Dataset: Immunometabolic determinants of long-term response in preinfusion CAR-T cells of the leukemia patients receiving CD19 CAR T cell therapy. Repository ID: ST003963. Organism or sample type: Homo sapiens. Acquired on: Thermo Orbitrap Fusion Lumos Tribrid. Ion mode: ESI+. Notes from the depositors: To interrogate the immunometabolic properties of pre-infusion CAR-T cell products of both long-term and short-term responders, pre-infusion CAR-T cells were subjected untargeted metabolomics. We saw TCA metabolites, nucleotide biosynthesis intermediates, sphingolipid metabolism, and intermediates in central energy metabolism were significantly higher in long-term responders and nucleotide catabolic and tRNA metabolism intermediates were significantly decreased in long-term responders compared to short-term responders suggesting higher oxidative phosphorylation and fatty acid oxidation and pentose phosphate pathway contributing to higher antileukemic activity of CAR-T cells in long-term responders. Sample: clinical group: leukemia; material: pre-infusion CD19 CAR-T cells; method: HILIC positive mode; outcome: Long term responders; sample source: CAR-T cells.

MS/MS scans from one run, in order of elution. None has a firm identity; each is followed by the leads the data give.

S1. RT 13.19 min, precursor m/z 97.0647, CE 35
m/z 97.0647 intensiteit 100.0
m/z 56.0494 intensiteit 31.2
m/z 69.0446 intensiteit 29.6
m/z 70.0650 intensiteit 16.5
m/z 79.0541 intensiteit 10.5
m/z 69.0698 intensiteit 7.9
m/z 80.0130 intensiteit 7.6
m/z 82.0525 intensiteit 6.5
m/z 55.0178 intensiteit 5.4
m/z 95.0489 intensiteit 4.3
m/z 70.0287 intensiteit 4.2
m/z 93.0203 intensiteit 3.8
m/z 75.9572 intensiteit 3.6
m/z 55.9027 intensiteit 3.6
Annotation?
Neutral losses: H2O to 79.0541. Fragments with one fitting formula: 95.0489 C6H7O+, 79.0541 C6H7+, 69.0698 C5H9+, 69.0446 C3H5N2+, 56.0494 C3H6N+, 55.0178 C3H3O+. The spectrum may be mixed.

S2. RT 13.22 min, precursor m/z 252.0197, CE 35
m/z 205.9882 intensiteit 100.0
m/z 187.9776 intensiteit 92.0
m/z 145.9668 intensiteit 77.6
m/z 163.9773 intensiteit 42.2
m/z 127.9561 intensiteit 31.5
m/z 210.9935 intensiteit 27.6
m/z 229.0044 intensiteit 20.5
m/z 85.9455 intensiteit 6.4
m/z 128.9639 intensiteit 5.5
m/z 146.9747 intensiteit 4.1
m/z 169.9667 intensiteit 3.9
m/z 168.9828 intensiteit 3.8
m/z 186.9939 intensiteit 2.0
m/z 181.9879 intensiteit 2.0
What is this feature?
Reads as inorganic or metal-containing ion. Confidence 0.80.

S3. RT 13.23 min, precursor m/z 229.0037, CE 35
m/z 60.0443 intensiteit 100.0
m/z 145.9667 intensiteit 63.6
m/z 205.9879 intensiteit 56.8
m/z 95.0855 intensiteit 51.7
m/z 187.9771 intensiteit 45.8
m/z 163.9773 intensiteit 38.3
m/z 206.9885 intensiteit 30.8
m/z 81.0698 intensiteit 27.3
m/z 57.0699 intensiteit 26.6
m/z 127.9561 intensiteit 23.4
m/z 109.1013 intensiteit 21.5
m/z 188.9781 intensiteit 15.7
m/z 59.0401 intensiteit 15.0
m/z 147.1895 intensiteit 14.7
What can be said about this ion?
Unknown.

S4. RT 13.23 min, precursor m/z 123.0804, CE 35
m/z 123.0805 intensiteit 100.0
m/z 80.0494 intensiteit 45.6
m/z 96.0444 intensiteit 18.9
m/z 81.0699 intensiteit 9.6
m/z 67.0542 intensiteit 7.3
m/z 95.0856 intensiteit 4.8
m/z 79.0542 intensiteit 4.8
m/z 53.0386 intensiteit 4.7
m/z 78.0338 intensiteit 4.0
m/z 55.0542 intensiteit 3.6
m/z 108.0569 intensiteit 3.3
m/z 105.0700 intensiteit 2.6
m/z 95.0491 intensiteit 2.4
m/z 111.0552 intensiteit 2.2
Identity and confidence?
Ion formula probably C8H11O+. This spectrum alone may not be enough to confirm it. The spectrum may be mixed.

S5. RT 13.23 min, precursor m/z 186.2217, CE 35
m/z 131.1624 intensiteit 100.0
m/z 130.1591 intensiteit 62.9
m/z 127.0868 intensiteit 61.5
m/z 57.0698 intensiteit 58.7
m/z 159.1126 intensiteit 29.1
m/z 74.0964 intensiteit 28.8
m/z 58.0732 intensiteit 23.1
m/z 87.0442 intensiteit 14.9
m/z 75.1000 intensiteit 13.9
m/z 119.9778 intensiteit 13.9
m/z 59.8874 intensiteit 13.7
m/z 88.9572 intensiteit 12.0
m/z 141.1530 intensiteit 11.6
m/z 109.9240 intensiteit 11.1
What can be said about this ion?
Composition C12H28N+; not identified further. Some main peaks are unassigned, so the spectrum may be mixed.

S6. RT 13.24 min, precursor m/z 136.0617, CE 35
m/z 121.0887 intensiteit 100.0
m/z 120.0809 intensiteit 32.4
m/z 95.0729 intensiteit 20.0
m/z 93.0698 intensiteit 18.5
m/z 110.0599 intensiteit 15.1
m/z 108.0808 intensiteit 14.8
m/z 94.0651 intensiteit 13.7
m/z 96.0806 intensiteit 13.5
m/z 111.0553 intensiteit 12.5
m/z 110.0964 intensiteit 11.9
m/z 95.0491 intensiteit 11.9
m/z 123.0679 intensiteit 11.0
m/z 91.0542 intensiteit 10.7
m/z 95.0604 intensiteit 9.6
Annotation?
Composition C5H6N5+; not identified further. A better scan would help confirm this. Some main peaks are unassigned, so the spectrum may be mixed.

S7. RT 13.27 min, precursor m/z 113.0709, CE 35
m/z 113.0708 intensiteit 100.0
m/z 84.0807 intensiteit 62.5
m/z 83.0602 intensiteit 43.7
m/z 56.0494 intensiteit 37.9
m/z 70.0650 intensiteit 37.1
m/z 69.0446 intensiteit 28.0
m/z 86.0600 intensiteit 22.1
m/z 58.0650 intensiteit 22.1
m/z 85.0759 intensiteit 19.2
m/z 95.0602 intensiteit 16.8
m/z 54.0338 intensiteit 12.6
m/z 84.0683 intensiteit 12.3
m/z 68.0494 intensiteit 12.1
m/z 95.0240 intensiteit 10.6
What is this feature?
Composition C5H9N2O+; not identified further. Confidence 0.99. The spectrum may be mixed.
Candidates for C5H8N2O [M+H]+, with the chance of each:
  0.05 morpholine-4-carbonitrile, N#CN1CCOCC1
  0.05 OCCn1ccnc1
  0.90 none of these
Annotated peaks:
  113.0708 = C5H9N2O+ precursor
  95.0602 = C5H7N2+ (loss of H2O)
  86.0600 = C4H8NO+ (loss of HCN)
  85.0759 = C4H9N2+ (loss of CO)
  83.0602 = C4H7N2+ (loss of CH2O)
  70.0650 = C4H8N+ (loss of HNCO)
  69.0446 = C3H5N2+ (loss of C2H4O)
  68.0494 = C4H6N+ (loss of CH3NO)
  58.0650 = C3H8N+ (loss of C2HNO)
  56.0494 = C3H6N+ (loss of C2H3NO)
  54.0338 = C3H4N+ (loss of C2H5NO)

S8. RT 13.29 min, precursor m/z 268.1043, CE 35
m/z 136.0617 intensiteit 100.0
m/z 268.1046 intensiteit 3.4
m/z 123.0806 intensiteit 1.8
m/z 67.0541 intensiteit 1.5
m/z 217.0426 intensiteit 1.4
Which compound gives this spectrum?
Ion formula probably C10H14N5O4+. Confidence 0.81.
Candidates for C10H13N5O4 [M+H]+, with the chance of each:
  0.12 2-(hydroxymethyl)-5-(2-imino-1H-purin-9-yl)oxolane-3,4-diol, N=c1nc2c(c[nH]1)ncn2C1OC(CO)C(O)C1O
  0.06 Adenosine, Nc1ncnc2c1ncn2C1OC(CO)C(O)C1O
  0.04 2-(6-aminopurin-9-yl)-5-methoxyoxolane-3,4-diol, COC1OC(n2cnc3c(N)ncnc32)C(O)C1O
  0.78 none of these
Annotated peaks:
  268.1046 = C10H14N5O4+ precursor
  136.0617 = C5H6N5+

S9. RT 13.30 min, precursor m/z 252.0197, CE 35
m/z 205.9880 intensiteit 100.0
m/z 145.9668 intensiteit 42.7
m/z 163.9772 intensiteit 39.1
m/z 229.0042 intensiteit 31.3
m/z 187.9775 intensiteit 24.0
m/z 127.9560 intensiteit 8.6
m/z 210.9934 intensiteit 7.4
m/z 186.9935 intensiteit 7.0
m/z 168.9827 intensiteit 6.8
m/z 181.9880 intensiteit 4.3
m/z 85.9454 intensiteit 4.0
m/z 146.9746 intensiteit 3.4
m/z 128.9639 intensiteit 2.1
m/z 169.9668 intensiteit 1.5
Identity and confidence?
Reads as inorganic or metal-containing ion. Confidence 0.80.

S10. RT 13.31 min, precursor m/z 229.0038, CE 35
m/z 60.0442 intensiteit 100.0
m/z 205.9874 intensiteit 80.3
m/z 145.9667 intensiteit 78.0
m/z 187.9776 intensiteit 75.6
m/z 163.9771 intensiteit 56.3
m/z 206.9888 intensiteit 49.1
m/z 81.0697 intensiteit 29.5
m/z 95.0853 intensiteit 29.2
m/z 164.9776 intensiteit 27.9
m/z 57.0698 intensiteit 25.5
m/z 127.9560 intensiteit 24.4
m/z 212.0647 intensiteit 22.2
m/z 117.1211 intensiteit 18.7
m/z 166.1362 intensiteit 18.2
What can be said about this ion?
Unassigned.

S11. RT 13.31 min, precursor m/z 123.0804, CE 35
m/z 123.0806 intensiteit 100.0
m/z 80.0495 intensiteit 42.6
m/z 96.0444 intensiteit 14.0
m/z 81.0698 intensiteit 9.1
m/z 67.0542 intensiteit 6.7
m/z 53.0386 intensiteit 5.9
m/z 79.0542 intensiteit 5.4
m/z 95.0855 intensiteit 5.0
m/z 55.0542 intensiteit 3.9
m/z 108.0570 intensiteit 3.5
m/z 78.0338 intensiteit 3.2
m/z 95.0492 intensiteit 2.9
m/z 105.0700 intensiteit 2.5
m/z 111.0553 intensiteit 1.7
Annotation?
Ion formula probably C8H11O+. This spectrum alone may not be enough to confirm it. The spectrum may be mixed.

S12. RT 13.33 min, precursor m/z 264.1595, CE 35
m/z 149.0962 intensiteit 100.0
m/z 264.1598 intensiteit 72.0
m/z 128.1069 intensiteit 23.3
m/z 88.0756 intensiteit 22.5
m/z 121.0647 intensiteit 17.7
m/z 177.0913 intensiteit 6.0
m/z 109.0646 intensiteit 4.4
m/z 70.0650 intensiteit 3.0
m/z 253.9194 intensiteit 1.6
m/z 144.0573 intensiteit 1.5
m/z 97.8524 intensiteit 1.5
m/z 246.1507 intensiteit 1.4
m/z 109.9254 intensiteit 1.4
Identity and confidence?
Tentatively 1-(4-methoxyphenyl)-2-methyl-2-morpholin-4-ylpropan-1-one, COc1ccc(C(=O)C(C)(C)N2CCOCC2)cc1 or a related isomer (C15H21NO3, [M+H]+). Class: Organooxygen compounds. Confidence 0.52.
Candidates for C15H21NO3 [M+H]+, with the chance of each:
  0.31 1-(4-methoxyphenyl)-2-methyl-2-morpholin-4-ylpropan-1-one, COc1ccc(C(=O)C(C)(C)N2CCOCC2)cc1
  0.26 1-(3-methoxyphenyl)-2-methyl-2-morpholin-4-ylpropan-1-one, COc1cccc(C(=O)C(C)(C)N2CCOCC2)c1
  0.43 none of these
Annotated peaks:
  264.1598 = C15H22NO3+ precursor
  177.0913 = C11H13O2+ (loss of C4H9NO)
  149.0962 = C10H13O+
  128.1069 = C7H14NO+
  121.0647 = C8H9O+
  109.0646 = C7H9O+
  88.0756 = C4H10NO+

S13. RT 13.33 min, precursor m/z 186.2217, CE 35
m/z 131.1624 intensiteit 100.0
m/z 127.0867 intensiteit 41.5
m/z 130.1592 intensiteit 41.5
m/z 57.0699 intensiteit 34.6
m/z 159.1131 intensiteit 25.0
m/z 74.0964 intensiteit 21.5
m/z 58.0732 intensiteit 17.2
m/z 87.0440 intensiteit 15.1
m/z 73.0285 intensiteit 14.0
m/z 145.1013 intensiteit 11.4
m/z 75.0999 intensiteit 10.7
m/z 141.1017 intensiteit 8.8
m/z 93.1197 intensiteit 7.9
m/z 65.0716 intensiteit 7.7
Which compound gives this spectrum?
Composition C12H28N+; not identified further. Some main peaks are unassigned, so the spectrum may be mixed.

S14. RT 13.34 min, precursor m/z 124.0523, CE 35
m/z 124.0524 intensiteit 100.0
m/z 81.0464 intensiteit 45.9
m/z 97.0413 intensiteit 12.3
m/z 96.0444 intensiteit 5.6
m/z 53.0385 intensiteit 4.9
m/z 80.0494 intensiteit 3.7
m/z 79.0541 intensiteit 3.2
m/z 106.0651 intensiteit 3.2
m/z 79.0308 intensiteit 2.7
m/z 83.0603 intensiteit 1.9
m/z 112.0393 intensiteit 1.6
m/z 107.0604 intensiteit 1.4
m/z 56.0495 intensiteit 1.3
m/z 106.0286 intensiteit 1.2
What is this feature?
Neutral losses: HCN to 97.0413, HNCO to 81.0464. Fragments with one fitting formula: 96.0444 C5H6NO+, 80.0494 C5H6N+, 79.0541 C6H7+, 53.0385 C4H5+. Tentative formulas, best first: C3H11NO2P+ 0.08.

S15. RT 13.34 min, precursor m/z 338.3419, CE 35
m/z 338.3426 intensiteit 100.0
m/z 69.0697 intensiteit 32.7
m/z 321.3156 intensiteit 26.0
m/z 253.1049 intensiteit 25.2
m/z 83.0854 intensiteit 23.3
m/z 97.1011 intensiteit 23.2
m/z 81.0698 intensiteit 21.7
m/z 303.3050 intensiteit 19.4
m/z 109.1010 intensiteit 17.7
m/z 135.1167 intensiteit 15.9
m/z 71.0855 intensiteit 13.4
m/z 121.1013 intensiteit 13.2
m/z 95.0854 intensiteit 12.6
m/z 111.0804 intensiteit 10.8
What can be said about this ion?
Probably FA 22:1 amide, C22H43NO, as [M+H]+. Confidence 0.81.
Annotated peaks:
  338.3426 = C22H44NO+ precursor
  321.3156 = C22H41O+ (loss of NH3)
  303.3050 = C22H39+ (loss of H2O + NH3)
  135.1167 = C10H15+
  121.1013 = C9H13+
  111.0804 = C7H11O+
  109.1010 = C8H13+
  97.1011 = C7H13+
  95.0854 = C7H11+
  83.0854 = C6H11+
  81.0698 = C6H9+
  71.0855 = C5H11+
  69.0697 = C5H9+

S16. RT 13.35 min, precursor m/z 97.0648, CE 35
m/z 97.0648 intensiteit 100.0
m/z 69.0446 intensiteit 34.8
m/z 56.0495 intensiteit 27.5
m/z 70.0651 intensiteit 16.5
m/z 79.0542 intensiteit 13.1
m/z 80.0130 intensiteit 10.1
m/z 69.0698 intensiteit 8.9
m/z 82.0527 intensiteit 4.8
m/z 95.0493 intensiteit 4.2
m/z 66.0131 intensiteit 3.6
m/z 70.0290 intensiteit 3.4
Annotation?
Neutral losses: H2O to 79.0542. Fragments with one fitting formula: 95.0493 C6H7O+, 79.0542 C6H7+, 69.0698 C5H9+, 69.0446 C3H5N2+, 56.0495 C3H6N+. The spectrum may be mixed.

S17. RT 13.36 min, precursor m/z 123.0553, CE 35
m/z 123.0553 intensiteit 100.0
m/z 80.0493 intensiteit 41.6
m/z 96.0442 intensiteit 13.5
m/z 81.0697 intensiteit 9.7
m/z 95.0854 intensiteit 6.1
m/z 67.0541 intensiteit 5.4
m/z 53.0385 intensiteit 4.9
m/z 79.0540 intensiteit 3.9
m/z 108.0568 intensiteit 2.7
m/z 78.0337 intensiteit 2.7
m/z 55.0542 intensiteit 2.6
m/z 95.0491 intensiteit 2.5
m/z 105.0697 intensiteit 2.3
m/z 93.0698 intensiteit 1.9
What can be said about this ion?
Likely Nicotinamide, NC(=O)c1cccnc1 or a close isomer (C6H6N2O, [M+H]+). Class: Pyridines and derivatives. Confidence 0.77. The spectrum may be mixed.
Candidates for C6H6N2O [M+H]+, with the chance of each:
  0.45 Nicotinamide, NC(=O)c1cccnc1
  0.55 none of these
Annotated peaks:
  123.0553 = C6H7N2O+ precursor
  96.0442 = C5H6NO+ (loss of HCN)
  80.0493 = C5H6N+ (loss of HNCO)
  78.0337 = C5H4N+ (loss of CH3NO)
  67.0541 = C5H7+ (loss of CN2O)
  55.0542 = C4H7+ (loss of C2N2O)
  53.0385 = C4H5+ (loss of C2H2N2O)

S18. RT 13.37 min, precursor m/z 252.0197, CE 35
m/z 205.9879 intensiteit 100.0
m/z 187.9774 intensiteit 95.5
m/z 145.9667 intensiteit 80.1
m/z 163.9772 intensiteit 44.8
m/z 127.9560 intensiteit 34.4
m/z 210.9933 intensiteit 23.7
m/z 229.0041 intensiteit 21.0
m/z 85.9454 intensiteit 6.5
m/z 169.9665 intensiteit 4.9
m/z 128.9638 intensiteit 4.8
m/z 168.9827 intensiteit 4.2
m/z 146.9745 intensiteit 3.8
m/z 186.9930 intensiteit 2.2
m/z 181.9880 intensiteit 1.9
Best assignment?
Reads as inorganic or metal-containing ion. Confidence 0.80.

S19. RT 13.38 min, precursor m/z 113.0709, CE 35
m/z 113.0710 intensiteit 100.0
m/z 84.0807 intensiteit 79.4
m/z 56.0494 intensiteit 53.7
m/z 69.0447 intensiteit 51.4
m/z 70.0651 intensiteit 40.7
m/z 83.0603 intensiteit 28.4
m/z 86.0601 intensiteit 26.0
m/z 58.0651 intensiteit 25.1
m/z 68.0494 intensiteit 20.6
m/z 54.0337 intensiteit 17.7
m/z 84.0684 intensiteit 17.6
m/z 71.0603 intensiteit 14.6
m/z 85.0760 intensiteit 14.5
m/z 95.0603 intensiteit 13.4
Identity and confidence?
Composition C5H9N2O+; not identified further. Confidence 0.99. The spectrum may be mixed.
Candidates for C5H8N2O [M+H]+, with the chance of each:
  0.05 morpholine-4-carbonitrile, N#CN1CCOCC1
  0.05 OCCn1ccnc1
  0.90 none of these
Annotated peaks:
  113.0710 = C5H9N2O+ precursor
  95.0603 = C5H7N2+ (loss of H2O)
  86.0601 = C4H8NO+ (loss of HCN)
  85.0760 = C4H9N2+ (loss of CO)
  83.0603 = C4H7N2+ (loss of CH2O)
  71.0603 = C3H7N2+ (loss of C2H2O)
  70.0651 = C4H8N+ (loss of HNCO)
  69.0447 = C3H5N2+ (loss of C2H4O)
  68.0494 = C4H6N+ (loss of CH3NO)
  58.0651 = C3H8N+ (loss of C2HNO)
  56.0494 = C3H6N+ (loss of C2H3NO)
  54.0337 = C3H4N+ (loss of C2H5NO)

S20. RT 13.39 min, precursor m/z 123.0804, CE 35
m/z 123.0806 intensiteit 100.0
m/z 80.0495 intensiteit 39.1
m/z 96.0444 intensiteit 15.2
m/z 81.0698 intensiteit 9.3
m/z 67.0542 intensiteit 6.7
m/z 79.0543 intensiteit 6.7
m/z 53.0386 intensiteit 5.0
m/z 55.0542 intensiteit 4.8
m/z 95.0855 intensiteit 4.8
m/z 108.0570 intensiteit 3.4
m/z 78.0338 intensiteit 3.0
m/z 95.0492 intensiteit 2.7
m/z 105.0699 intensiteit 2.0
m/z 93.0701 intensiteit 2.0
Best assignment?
Ion formula probably C8H11O+. This spectrum alone may not be enough to confirm it. The spectrum may be mixed.

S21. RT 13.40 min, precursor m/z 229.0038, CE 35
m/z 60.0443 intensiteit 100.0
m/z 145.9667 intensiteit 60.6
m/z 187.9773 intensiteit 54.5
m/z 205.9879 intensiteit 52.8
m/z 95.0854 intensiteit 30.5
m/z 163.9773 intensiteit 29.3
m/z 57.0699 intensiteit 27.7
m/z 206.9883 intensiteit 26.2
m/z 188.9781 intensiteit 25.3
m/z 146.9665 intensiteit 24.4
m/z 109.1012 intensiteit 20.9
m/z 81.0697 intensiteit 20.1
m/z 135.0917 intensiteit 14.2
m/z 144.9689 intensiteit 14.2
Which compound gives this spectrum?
No annotation.

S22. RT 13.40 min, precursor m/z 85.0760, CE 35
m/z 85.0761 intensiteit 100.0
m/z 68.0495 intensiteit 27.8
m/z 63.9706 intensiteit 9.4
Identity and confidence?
C4H9N2+; most likely C4H8N2 as [M+H]+. No structure assigned. A better scan would help confirm this. Confidence 0.74.
Annotated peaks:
  85.0761 = C4H9N2+ precursor
  68.0495 = C4H6N+ (loss of NH3)

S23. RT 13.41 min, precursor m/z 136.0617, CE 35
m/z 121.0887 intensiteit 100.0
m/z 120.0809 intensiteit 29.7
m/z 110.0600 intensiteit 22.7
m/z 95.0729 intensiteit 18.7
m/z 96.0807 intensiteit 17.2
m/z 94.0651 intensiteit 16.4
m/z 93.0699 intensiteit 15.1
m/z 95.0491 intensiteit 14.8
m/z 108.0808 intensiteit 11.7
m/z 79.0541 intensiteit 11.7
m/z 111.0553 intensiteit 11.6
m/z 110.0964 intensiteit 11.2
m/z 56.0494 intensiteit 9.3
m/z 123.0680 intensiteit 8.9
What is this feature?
Composition C5H6N5+; not identified further. A better scan would help confirm this. Some main peaks are unassigned, so the spectrum may be mixed.

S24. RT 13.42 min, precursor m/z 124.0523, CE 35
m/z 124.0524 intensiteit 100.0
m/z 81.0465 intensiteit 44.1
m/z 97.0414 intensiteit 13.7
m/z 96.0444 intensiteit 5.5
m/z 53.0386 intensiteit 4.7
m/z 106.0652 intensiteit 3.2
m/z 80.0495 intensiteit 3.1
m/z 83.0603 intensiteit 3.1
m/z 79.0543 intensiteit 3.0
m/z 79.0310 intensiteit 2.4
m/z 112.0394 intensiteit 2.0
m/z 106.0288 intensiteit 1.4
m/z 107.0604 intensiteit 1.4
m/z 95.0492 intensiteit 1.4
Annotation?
Neutral losses: HCN to 97.0414, HNCO to 81.0465. Fragments with one fitting formula: 96.0444 C5H6NO+, 80.0495 C5H6N+, 79.0543 C6H7+, 53.0386 C4H5+. Tentative formulas, best first: C3H11NO2P+ 0.09. The spectrum may be mixed.

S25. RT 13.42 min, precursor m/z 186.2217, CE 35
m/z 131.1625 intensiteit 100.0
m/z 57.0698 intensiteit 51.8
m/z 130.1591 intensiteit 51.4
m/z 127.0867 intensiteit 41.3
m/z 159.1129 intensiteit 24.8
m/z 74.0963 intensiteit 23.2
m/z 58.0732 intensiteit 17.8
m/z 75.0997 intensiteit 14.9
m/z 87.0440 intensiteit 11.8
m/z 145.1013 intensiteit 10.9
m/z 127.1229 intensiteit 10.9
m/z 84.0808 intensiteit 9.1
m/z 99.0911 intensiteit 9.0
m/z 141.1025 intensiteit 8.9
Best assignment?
Composition C12H28N+; not identified further. Some main peaks are unassigned, so the spectrum may be mixed.

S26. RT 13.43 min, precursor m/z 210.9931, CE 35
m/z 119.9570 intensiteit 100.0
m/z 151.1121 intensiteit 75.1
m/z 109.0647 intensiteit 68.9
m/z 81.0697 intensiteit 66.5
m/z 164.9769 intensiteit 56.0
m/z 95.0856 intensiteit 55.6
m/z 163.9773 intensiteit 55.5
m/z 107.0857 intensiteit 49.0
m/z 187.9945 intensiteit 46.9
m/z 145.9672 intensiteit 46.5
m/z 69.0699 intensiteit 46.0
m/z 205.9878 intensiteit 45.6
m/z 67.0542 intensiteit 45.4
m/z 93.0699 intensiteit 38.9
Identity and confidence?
Reads as inorganic or metal-containing ion. A better scan would help confirm this. Confidence 0.78.

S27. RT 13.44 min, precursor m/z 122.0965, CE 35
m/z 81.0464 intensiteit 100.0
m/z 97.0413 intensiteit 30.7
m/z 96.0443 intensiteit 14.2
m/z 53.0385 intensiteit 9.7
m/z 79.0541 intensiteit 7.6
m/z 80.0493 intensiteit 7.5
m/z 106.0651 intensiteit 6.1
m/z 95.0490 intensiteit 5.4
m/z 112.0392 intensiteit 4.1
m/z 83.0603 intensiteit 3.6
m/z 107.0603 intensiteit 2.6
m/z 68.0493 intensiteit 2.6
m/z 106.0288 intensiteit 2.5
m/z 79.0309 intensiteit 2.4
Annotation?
Composition C8H12N+; not identified further. A better scan would help confirm this. Some main peaks are unassigned, so the spectrum may be mixed.

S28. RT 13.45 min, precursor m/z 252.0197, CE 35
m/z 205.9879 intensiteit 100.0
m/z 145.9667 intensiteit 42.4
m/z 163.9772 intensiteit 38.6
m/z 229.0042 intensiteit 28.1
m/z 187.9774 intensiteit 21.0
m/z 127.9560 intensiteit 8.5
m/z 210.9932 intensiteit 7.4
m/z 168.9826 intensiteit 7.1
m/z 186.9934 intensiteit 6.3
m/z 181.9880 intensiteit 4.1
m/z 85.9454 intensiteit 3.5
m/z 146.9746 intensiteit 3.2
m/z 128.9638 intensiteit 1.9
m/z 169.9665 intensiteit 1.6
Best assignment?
Reads as inorganic or metal-containing ion. Confidence 0.80.

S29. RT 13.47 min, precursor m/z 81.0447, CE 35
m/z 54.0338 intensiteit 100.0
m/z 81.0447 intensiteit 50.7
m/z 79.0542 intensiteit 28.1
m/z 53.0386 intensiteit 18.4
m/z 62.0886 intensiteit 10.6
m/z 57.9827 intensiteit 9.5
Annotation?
Neutral losses: HCN to 54.0338. Fragments with one fitting formula: 54.0338 C3H4N+, 53.0386 C4H5+. Tentative formulas, best first: C4H5N2+ 0.56. If right, neutral C4H4N2, [M+H]+.
